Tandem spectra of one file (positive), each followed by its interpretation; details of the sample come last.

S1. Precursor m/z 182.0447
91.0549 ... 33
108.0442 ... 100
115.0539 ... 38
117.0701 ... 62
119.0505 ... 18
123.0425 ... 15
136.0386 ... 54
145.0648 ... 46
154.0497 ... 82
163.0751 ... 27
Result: C8H8NO4+; most likely C8H7NO4 as [M+H]+. No structure assigned. Estimated probability 0.88. Observed at 27 s.
Fragment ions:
  154.0497: C7H8NO3+ (loss of CO)
  136.0386: C7H6NO2+ (loss of CH2O2)
  108.0442: C6H6NO+ (loss of C2H2O3)
  91.0549: C7H7+ (loss of CHNO4)

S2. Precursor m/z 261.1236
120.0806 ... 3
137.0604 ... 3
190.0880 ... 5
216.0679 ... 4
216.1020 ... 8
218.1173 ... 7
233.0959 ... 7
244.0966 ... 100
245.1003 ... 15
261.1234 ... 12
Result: C14H17N2O3+; most likely C14H16N2O3 as [M+H]+. No structure assigned. Estimated probability 0.76. Observed at 182 s.
Fragment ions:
  261.1234: C14H17N2O3+ (precursor)
  244.0966: C14H14NO3+ (loss of NH3)
  218.1173: C13H16NO2+ (loss of HNCO)
  216.1020: C13H14NO2+ (loss of CH3NO)

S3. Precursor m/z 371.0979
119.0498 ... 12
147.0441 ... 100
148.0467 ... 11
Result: C16H19O10+; most likely C16H18O10 as [M+H]+. No structure assigned. Estimated probability 0.79. Observed at 129 s.
Fragment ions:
  147.0441: C9H7O2+
  119.0498: C8H7O+

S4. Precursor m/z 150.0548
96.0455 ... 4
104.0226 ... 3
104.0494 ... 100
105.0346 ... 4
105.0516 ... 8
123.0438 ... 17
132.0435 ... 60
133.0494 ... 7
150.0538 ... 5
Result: Likely 5,6-Dihydroxyindole, Oc1cc2cc[nH]c2cc1O (C8H7NO2, [M+H]+). Likely class: Indoles and derivatives. Estimated probability 0.71. Observed at 51 s.
Fragment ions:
  150.0538: C8H8NO2+ (precursor)
  132.0435: C8H6NO+ (loss of H2O)
  123.0438: C7H7O2+ (loss of HCN)
  104.0494: C7H6N+ (loss of CH2O2)
Structure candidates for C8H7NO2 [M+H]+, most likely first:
  5,6-Dihydroxyindole, Oc1cc2cc[nH]c2cc1O 0.71
  something else 0.29

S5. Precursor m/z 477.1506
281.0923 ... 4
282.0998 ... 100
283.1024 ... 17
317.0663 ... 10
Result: Formula candidates: C22H25N2O10+ 0.76. The first would be C22H24N2O10 as [M+H]+. Observed at 214 s.

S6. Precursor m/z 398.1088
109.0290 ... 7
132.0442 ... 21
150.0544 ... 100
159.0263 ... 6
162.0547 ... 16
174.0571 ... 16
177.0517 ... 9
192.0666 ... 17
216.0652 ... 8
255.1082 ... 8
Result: C17H20NO10+; most likely C17H19NO10 as [M+H]+. No structure assigned. Estimated probability 0.78. Observed at 182 s.
Fragment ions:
  216.0652: C12H10NO3+
  162.0547: C9H8NO2+
  150.0544: C8H8NO2+
  132.0442: C8H6NO+
  109.0290: C6H5O2+
Structure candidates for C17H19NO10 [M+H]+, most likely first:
  O=C(O)CC(=O)OCC1OC(Oc2cc3cc[nH]c3cc2O)C(O)C(O)C1O 0.44
  O=C(O)CC(=O)OCC1OC(Oc2cc3[nH]ccc3cc2O)C(O)C(O)C1O (in silico) 0.05
  something else 0.51

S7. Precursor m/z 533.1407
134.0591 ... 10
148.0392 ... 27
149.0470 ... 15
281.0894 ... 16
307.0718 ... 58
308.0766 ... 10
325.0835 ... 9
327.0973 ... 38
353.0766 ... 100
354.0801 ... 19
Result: Ion formula probably C24H25N2O12+. Estimated probability 0.67. Observed at 170 s.
Fragment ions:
  353.0766: C18H13N2O6+
  327.0973: C17H15N2O5+
  307.0718: C17H11N2O4+
  281.0894: C13H15NO6+•
  149.0470: C8H7NO2+•
  148.0392: C8H6NO2+
  134.0591: C8H8NO+

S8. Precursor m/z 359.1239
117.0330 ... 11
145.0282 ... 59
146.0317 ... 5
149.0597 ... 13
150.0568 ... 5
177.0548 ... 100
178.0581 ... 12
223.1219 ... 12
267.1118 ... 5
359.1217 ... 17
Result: C18H19N2O6+; most likely C18H18N2O6 as [M+H]+. No structure assigned. Estimated probability 0.82. Observed at 198 s.
Fragment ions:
  359.1217: C18H19N2O6+ (precursor)
  267.1118: C16H15N2O2+ (loss of C2H4O4)
  223.1219: C15H15N2+
  177.0548: C10H9O3+
  149.0597: C9H9O2+
  145.0282: C9H5O2+
  117.0330: C8H5O+

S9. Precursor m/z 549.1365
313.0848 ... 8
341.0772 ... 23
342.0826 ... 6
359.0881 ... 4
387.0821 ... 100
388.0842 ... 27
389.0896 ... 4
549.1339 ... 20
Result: C24H25N2O13+; most likely C24H24N2O13 as [M+H]+. No structure assigned. Estimated probability 0.80. Observed at 137 s.
Fragment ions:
  549.1339: C24H25N2O13+ (precursor)
  387.0821: C18H15N2O8+
  341.0772: C17H13N2O6+
  313.0848: C21H13O3+
Structure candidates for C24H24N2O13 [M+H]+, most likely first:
  Neobetanin, O=C(O)c1cc(C=CN2c3cc(O)c(OC4OC(CO)C(O)C(O)C4O)cc3CC2C(=O)O)cc(C(=O)O)n1 0.42
  something else 0.58

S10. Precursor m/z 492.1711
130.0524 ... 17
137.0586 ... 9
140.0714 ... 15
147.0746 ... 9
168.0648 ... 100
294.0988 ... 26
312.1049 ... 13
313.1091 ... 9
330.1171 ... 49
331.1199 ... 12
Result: Losses from the precursor: C6H10O5 to 330.1171, C12H20O10 to 168.0648. Observed at 37 s.

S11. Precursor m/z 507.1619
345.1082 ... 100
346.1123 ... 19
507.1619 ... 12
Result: C23H27N2O11+; most likely C23H26N2O11 as [M+H]+. No structure assigned. Estimated probability 0.82. Observed at 50 s.
Fragment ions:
  507.1619: C23H27N2O11+ (precursor)
  345.1082: C17H17N2O6+
Structure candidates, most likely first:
  2-Decarboxybetanin, O=C(O)C1=CC(=CC=[N+]2CCc3cc(OC4OC(CO)C(O)C(O)C4O)c(O)cc32)CC(C(=O)O)N1 as [M]+ 0.09
  O=C(O)C1CC(C=CN2c3cc(O)c(OC4OC(CO)C(O)C(O)C4O)cc3CC2C(=O)O)=CC=N1 as [M+H]+ 0.07
  something else 0.84

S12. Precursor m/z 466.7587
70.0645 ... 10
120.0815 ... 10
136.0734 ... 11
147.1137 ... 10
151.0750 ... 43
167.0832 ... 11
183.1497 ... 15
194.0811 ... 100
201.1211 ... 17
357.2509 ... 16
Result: Low-mass fragments fit 70.0645 C4H8N+. Observed at 202 s.

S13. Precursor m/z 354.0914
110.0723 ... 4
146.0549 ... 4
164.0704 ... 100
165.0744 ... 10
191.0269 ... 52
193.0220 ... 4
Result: Formula candidates: C15H17FN3O4S+ 0.87; C12H17N3NaO8+ 0.11. The first would be C15H16FN3O4S as [M+H]+. Under C15H17FN3O4S+: assigned ions: 193.0220 C9H6FN2S+, 191.0269 C9H7N2OS+, 164.0704 C9H10NO2+, 146.0549 C4H8N3O3+. Observed at 211 s.

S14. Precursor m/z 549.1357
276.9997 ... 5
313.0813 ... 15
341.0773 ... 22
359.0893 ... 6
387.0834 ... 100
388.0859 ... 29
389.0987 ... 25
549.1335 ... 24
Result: C24H25N2O13+; most likely C24H24N2O13 as [M+H]+. No structure assigned. Estimated probability 0.80. Observed at 97 s.
Fragment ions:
  549.1335: C24H25N2O13+ (precursor)
  389.0987: C18H17N2O8+
  387.0834: C18H15N2O8+
  359.0893: C22H15O5+
  341.0773: C17H13N2O6+
  313.0813: C16H13N2O5+
Structure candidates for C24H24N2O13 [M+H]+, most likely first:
  Neobetanin, O=C(O)c1cc(C=CN2c3cc(O)c(OC4OC(CO)C(O)C(O)C4O)cc3CC2C(=O)O)cc(C(=O)O)n1 0.42
  something else 0.58

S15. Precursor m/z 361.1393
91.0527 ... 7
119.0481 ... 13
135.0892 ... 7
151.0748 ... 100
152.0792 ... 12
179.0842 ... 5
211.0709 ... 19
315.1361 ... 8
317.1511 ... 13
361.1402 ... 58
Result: C18H21N2O6+; most likely C18H20N2O6 as [M+H]+. No structure assigned. Likely class: Phenols. Estimated probability 0.88. Observed at 177 s.
Fragment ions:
  361.1402: C18H21N2O6+ (precursor)
  211.0709: C9H11N2O4+
  151.0748: C9H11O2+
  119.0481: C8H7O+
Structure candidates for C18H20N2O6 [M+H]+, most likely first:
  betaxanthin, COc1cc(CCNC=CC2=CC(C(=O)O)=NC(C(=O)O)C2)ccc1O 0.48
  something else 0.52

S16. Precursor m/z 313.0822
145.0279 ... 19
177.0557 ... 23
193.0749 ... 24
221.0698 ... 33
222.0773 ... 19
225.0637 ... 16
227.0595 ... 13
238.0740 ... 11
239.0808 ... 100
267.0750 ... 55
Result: Ion formula probably C16H13N2O5+. Estimated probability 0.76. Observed at 232 s.
Fragment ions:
  267.0750: C15H11N2O3+ (loss of CH2O2)
  239.0808: C14H11N2O2+ (loss of C2H2O3)
  238.0740: C14H10N2O2+•
  221.0698: C14H9N2O+ (loss of C2H4O4)
  193.0749: C13H9N2+
  145.0279: C9H5O2+

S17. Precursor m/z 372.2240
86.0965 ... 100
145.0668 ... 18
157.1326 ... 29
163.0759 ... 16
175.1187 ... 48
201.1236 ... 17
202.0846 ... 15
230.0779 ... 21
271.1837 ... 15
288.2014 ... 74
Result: Low-mass fragments fit 86.0965 C5H12N+. Observed at 190 s.

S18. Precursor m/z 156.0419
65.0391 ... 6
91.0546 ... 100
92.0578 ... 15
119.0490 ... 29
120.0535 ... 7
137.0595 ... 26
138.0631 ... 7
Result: Formula candidates: C3H11NO4P+ 0.10. Low-mass fragments fit 91.0546 C7H7+, 65.0391 C5H5+. Commonly read as 91.0546 (benzyl or tropylium), though other structures fit. Observed at 19 s.

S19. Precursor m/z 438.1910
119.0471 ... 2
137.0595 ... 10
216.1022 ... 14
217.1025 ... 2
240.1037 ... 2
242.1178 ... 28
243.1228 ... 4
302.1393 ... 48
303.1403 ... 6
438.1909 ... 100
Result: Ion formula probably C25H28NO6+. Estimated probability 0.76. Observed at 226 s.
Fragment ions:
  438.1909: C25H28NO6+ (precursor)
  302.1393: C17H20NO4+
  242.1178: C15H16NO2+
  216.1022: C13H14NO2+
  137.0595: C8H9O2+

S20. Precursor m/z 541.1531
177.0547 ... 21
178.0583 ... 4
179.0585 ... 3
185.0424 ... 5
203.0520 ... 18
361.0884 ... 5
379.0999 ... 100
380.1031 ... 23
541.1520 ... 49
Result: Tentatively COc1cc(C=CC(=O)OCC2OC(CO)(OC3OC(CO)C(O)C(O)C3O)C(O)C2O)ccc1O or a related isomer (C22H30O14, [M+Na]+). Likely class: Cinnamic acids and derivatives. Estimated probability 0.52. Observed at 199 s.
Fragment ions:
  541.1520: C22H30NaO14+ (precursor)
  379.0999: C16H20NaO9+
  361.0884: C16H18NaO8+
  203.0520: C6H12NaO6+
  185.0424: C6H10NaO5+
  177.0547: C10H9O3+
Structure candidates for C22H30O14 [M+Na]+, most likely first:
  Arillatose B, COc1cc(C=CC(=O)OCC2OC(OC3(CO)OC(CO)C(O)C3O)C(O)C(O)C2O)ccc1O 0.17
  COc1cc(C=CC(=O)OCC2OC(CO)(OC3OC(CO)C(O)C(O)C3O)C(O)C2O)ccc1O 0.06
  Sibiricose A5, COc1cc(C=CC(=O)OC2C(O)C(CO)OC2(CO)OC2OC(CO)C(O)C(O)C2O)ccc1O 0.05
  something else 0.72

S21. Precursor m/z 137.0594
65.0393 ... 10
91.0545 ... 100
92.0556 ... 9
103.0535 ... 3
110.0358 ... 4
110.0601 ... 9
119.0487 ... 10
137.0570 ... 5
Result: C8H9O2+; most likely C8H8O2 as [M+H]+. No structure assigned. Estimated probability 0.81. Observed at 21 s.
Fragment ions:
  119.0487: C8H7O+ (loss of H2O)
  91.0545: C7H7+ (loss of CH2O2)
  65.0393: C5H5+ (loss of C3H4O2)
Structure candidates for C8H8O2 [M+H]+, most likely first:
  3,4-Dihydroxystyrene, C=Cc1ccc(O)c(O)c1 0.08
  2-hydroxy-3-methylcyclohepta-2,4,6-trien-1-one, Cc1ccccc(=O)c1O 0.04
  2'-Hydroxyacetophenone, CC(=O)c1ccccc1O 0.03
  Phenylacetic acid, O=C(O)Cc1ccccc1 0.03
  something else 0.82

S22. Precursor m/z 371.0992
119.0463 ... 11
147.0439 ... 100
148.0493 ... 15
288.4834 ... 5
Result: C16H19O10+; most likely C16H18O10 as [M+H]+. No structure assigned. Estimated probability 0.79. Observed at 156 s.
Fragment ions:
  147.0439: C9H7O2+

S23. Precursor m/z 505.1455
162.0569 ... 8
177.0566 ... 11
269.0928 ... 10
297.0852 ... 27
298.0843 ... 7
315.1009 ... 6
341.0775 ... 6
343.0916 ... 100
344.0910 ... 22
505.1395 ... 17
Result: C23H25N2O11+; most likely C23H24N2O11 as [M+H]+. No structure assigned. Estimated probability 0.82. Observed at 189 s.
Fragment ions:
  505.1395: C23H25N2O11+ (precursor)
  344.0910: C21H14NO4+
  343.0916: C17H15N2O6+
  341.0775: C17H13N2O6+
  315.1009: C21H15O3+
  297.0852: C16H13N2O4+
  269.0928: C15H13N2O3+
  177.0566: C13H7N+•
Structure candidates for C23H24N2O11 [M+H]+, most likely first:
  O=C(O)c1cc(C=CN2CCc3cc(OC4OC(CO)C(O)C(O)C4O)c(O)cc32)cc(C(=O)O)n1 0.11
  O=C(O)c1cc(C=CN2c3cc(O)c(OC4OC(CO)C(O)C(O)C4O)cc3CC2C(=O)O)ccn1 0.10
  something else 0.79

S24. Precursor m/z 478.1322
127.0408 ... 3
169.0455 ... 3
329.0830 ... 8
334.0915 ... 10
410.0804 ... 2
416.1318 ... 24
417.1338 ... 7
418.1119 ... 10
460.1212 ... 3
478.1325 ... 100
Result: C20H25NNaO11+; most likely C20H25NO11 as [M+Na]+. No structure assigned. Estimated probability 0.71. Observed at 206 s.
Fragment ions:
  478.1325: C20H25NNaO11+ (precursor)
  460.1212: C20H23NNaO10+ (loss of H2O)
  416.1318: C19H23NNaO8+ (loss of CH2O3)
  410.0804: C16H19NaO11+•
  334.0915: C16H16NO7+
  329.0830: C12H18NaO9+
  127.0408: C9H5N+•
Structure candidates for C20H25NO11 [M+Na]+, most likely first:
  CC(O)(CC(=O)O)CC(=O)OCC1OC(Oc2cc3cc[nH]c3cc2O)C(O)C(O)C1O 0.15
  CC(O)(CC(=O)O)CC(=O)OCC1OC(Oc2cc(O)c3cc[nH]c3c2)C(O)C(O)C1O (in silico) 0.07
  something else 0.78

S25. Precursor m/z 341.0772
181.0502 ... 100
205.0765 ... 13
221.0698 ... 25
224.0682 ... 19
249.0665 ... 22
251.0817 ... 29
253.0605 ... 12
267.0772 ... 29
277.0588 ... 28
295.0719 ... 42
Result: C17H13N2O6+; most likely C17H12N2O6 as [M+H]+. No structure assigned. Estimated probability 0.90. Observed at 221 s.
Fragment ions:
  295.0719: C16H11N2O4+ (loss of CH2O2)
  277.0588: C13H11NO6+•
  267.0772: C15H11N2O3+ (loss of C2H2O3)
  253.0605: C14H9N2O3+ (loss of C3H4O3)
  251.0817: C15H11N2O2+ (loss of C2H2O4)
  249.0665: C15H9N2O2+ (loss of C2H4O4)
  221.0698: C14H9N2O+
  205.0765: C14H9N2+
  181.0502: C9H9O4+

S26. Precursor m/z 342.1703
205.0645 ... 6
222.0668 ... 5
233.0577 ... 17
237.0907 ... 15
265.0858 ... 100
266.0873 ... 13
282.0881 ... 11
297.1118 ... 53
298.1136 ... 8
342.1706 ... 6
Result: The ion is C20H24NO4+. Likely class: Aporphines. Estimated probability 1.00. Observed at 211 s.
Fragment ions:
  342.1706: C20H24NO4+ (precursor)
  297.1118: C18H17O4+ (loss of C2H7N)
  282.0881: C17H14O4+•
  265.0858: C17H13O3+ (loss of C3H11NO)
  237.0907: C16H13O2+
Structure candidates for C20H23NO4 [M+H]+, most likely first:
  Magnoflorine, COc1cc2c3c(c1[O-])-c1c(ccc(OC)c1O)CC3[N+](C)(C)CC2 0.30
  something else 0.70

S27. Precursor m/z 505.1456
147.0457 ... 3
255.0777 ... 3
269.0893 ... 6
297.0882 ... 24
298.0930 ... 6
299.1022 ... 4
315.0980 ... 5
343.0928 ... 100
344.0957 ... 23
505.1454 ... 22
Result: C23H25N2O11+; most likely C23H24N2O11 as [M+H]+. No structure assigned. Estimated probability 0.83. Observed at 152 s.
Fragment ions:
  505.1454: C23H25N2O11+ (precursor)
  343.0928: C17H15N2O6+
  315.0980: C16H15N2O5+
  299.1022: C16H15N2O4+
Structure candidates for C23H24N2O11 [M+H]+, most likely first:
  O=C(O)c1cc(C=CN2CCc3cc(OC4OC(CO)C(O)C(O)C4O)c(O)cc32)cc(C(=O)O)n1 0.11
  O=C(O)c1cc(C=CN2c3cc(O)c(OC4OC(CO)C(O)C(O)C4O)cc3CC2C(=O)O)ccn1 0.10
  something else 0.79

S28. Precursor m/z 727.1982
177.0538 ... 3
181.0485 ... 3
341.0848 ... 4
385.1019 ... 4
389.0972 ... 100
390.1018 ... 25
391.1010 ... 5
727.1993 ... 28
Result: Formula candidates: C34H35N2O16+ 0.42. Observed at 220 s.

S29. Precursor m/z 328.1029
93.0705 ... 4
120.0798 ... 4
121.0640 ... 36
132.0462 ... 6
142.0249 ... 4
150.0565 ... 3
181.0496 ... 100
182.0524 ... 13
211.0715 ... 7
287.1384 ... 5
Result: Ion formula probably C14H18NO8+. Estimated probability 0.85. Observed at 155 s.
Fragment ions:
  181.0496: C9H9O4+
  121.0640: C8H9O+
  93.0705: C7H9+

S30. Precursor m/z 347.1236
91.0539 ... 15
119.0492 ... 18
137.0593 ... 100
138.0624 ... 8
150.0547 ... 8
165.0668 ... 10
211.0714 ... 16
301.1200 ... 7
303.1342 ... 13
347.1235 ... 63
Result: Likely Miraxanthin V, O=C(O)C1=CC(=CC=NCCc2ccc(O)c(O)c2)CC(C(=O)O)N1 (C17H18N2O6, [M+H]+). Likely class: Carboxylic acids and derivatives. Estimated probability 0.77. Observed at 70 s.
Fragment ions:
  347.1235: C17H19N2O6+ (precursor)
  303.1342: C16H19N2O4+ (loss of CO2)
  211.0714: C9H11N2O4+
  150.0547: C8H8NO2+
  137.0593: C8H9O2+
  119.0492: C8H7O+
  91.0539: C7H7+ benzyl/tropylium
Structure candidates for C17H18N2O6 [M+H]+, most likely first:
  Miraxanthin V, O=C(O)C1=CC(=CC=NCCc2ccc(O)c(O)c2)CC(C(=O)O)N1 0.77
  something else 0.23

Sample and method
Source given for the study: food metagenome
MS platform: maXis
This injection: material: Beets_cooked_NS_as_to_form_NS_as_to_fat_added_in_cooking; food description: beet; extract: ethanol; method: C18 RP-UHPLC, positive mode LC-MS/MS, Bruker maXis Impact
Data set: GFOP - Food - Plate22 grain complex
